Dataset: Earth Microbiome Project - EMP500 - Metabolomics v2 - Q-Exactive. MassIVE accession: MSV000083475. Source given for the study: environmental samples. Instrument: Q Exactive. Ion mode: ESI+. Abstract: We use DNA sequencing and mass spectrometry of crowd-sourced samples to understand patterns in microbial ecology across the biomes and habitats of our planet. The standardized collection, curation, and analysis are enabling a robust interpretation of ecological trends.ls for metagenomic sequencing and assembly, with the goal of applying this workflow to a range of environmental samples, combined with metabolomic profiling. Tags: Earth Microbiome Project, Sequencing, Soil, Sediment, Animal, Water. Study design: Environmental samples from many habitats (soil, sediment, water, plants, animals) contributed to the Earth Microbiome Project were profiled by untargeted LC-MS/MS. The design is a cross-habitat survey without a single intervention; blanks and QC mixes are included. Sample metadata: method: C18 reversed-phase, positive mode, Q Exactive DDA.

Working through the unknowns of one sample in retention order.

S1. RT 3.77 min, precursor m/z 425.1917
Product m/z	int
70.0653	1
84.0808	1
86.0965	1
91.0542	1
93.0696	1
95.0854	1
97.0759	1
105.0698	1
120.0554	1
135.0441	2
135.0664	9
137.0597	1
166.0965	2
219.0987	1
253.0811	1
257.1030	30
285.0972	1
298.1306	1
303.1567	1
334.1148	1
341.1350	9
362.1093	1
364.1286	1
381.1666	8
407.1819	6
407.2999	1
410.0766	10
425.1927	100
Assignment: Best ion formula, uncertain: C20H29N2O8+. Another ion of the same compound would help confirm this.

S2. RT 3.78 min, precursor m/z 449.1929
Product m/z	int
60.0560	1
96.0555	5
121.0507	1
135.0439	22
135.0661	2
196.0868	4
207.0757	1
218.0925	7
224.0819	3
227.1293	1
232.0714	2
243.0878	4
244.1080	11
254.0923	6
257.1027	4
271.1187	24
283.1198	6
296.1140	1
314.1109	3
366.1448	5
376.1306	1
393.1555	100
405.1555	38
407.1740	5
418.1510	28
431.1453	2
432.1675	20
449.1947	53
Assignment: C23H25N6O4+; most likely C23H24N6O4 as [M+H]+. No structure assigned. Estimated probability 0.83.
Peaks: 96.0555 C4H6N3+; 135.0439 C8H7O2+; 196.0868 C12H10N3+; 218.0925 C11H12N3O2+; 244.1080 C13H14N3O2+; 254.0923 C14H12N3O2+ (loss of C9H13N3O2); 271.1187 C14H15N4O2+ (loss of C9H10N2O2); 283.1198 C15H15N4O2+ (loss of C8H10N2O2); 366.1448 C20H20N3O4+ (loss of C3H5N3); 393.1555 C21H21N4O4+ (loss of C2H4N2); 405.1555 C22H21N4O4+ (loss of CH4N2); 418.1510 C22H20N5O4+ (loss of CH5N); 432.1675 C23H22N5O4+ (loss of NH3); 449.1947 C23H25N6O4+ (precursor)

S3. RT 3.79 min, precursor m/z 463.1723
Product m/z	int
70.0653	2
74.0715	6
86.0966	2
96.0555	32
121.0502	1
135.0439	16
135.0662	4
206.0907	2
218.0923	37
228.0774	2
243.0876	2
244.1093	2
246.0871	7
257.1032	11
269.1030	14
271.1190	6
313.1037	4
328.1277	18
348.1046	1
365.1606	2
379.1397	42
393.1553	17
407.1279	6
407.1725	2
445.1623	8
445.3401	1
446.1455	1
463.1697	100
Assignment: Best ion formula, uncertain: C23H23N6O5+. Estimated probability 0.59.
Peaks: 70.0653 C4H8N+; 86.0966 C5H12N+; 96.0555 C4H6N3+; 135.0439 C8H7O2+; 135.0662 C6H7N4+; 218.0923 C11H12N3O2+; 243.0876 C12H11N4O2+; 246.0871 C12H12N3O3+; 257.1032 C13H13N4O2+; 269.1030 C14H13N4O2+ (loss of C9H10N2O3); 271.1190 C14H15N4O2+ (loss of C9H8N2O3); 313.1037 C14H13N6O3+ (loss of C9H10O2); 328.1277 C15H16N6O3+•; 365.1606 C20H21N4O3+ (loss of C3H2N2O2); 379.1397 C20H19N4O4+ (loss of C3H4N2O); 393.1553 C21H21N4O4+ (loss of C2H2N2O); 445.1623 C23H21N6O4+ (loss of H2O); 463.1697 C23H23N6O5+ (precursor)

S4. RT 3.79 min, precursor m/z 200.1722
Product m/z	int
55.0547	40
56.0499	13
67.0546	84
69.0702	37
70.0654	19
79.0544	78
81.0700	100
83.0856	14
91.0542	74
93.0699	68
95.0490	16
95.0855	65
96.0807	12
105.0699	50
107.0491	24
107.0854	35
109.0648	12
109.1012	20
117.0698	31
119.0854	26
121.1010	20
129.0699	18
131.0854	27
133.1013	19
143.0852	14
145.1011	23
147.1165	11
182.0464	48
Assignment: Not annotated.

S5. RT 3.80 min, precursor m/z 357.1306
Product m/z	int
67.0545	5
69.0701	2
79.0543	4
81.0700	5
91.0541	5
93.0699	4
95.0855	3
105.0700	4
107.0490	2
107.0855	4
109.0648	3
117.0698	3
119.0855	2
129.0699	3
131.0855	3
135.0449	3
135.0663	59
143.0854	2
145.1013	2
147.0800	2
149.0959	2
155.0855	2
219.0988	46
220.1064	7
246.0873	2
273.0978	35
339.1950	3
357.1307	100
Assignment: Best ion formula, uncertain: C18H22NaO6+. Another ion of the same compound would help confirm this.

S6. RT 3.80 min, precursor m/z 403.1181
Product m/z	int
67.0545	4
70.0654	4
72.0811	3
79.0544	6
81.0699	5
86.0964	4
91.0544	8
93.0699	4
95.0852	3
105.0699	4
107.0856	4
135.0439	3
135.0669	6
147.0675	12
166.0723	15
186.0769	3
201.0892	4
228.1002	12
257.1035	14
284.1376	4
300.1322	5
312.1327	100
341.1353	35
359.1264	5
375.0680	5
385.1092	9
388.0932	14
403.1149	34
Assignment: Small ions: 166.0723 C6H8N5O+, 135.0669 C6H7N4+, 91.0544 C7H7+, 79.0544 C6H7+. Ranked ion formulas (unconfirmed): C17H19N6O4S+ (score 0.49, explains 83%).

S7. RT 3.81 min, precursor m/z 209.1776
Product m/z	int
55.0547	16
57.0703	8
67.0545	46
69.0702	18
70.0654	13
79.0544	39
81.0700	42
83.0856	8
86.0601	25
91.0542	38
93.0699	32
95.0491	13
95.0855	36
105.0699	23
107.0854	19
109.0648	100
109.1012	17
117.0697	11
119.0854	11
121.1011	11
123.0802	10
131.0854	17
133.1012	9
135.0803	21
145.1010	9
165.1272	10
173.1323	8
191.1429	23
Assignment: Small ions: 165.1272 C11H17O+, 70.0654 C4H8N+.

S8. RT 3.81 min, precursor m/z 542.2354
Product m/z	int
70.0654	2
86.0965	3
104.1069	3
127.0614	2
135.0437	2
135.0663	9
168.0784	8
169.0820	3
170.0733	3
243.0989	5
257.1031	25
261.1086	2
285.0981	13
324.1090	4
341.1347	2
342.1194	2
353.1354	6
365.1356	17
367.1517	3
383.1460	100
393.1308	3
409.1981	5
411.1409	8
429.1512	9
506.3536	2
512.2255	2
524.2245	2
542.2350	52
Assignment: Small ions: 135.0663 C6H7N4+. Ranked ion formulas (unconfirmed): C25H32N7O7+ (score 0.15, explains 94%).

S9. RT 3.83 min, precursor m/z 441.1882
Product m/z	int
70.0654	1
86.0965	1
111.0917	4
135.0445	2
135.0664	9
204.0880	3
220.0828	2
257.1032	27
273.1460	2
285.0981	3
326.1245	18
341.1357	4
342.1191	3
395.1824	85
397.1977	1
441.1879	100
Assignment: Precursor loses CH2O2 to 395.1824. Ranked ion formulas (unconfirmed): C21H25N6O5+ (score 0.77, explains 96%). Top candidate: [M+H]+ of C21H24N6O5. If C21H25N6O5+: peaks explained: 395.1824 C20H23N6O3+, 342.1191 C16H16N5O4+, 341.1357 C16H17N6O3+, 326.1245 C16H16N5O3+, 257.1032 C13H13N4O2+, 135.0664 C6H7N4+, 111.0917 C6H11N2+.

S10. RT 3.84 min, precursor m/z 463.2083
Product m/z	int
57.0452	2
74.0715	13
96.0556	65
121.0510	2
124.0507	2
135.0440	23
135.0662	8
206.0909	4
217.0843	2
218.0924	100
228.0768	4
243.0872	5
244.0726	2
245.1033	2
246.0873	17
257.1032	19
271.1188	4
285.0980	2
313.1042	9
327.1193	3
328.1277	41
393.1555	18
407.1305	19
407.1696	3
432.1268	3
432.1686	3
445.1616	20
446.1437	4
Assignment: Small ions: 135.0662 C6H7N4+, 96.0556 C4H6N3+, 74.0715 C2H8N3+.

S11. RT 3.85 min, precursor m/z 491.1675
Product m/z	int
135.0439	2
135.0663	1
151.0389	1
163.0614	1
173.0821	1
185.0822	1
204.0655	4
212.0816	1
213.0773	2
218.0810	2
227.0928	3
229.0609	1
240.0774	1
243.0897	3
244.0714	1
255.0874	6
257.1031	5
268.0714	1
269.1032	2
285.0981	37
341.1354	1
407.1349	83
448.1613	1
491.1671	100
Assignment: No confident match or formula.

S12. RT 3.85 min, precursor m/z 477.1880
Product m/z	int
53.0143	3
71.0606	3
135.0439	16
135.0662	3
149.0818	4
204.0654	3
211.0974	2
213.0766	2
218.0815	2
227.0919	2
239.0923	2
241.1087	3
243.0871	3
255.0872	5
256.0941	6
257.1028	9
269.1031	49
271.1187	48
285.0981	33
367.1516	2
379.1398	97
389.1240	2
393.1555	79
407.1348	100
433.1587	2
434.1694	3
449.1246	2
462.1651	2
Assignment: Unknown.

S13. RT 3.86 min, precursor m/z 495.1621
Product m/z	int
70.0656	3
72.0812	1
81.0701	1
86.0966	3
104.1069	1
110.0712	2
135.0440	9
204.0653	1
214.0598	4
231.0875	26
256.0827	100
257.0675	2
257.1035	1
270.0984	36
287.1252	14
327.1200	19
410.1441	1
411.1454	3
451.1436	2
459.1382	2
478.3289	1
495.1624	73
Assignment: Unknown.

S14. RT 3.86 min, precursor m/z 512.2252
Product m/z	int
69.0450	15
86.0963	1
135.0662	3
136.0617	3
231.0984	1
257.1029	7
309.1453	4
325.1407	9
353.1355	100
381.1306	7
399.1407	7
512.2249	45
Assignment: Small ions: 69.0450 C3H5N2+. Ranked ion formulas (unconfirmed): C24H30N7O6+ (score 0.10, explains 100%).

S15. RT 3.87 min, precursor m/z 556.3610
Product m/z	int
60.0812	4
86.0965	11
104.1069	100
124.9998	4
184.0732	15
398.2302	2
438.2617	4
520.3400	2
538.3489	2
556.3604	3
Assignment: A weak lead: LPC 18:0;O2, C26H54NO9P, [M+H]+. Estimated probability 0.76.
Peaks: 86.0965 C5H12N+; 104.1069 C5H14NO+; 184.0732 C5H15NO4P+; 438.2617 C20H41NO7P+ (loss of C6H14O2); 556.3604 C26H55NO9P+ (precursor)
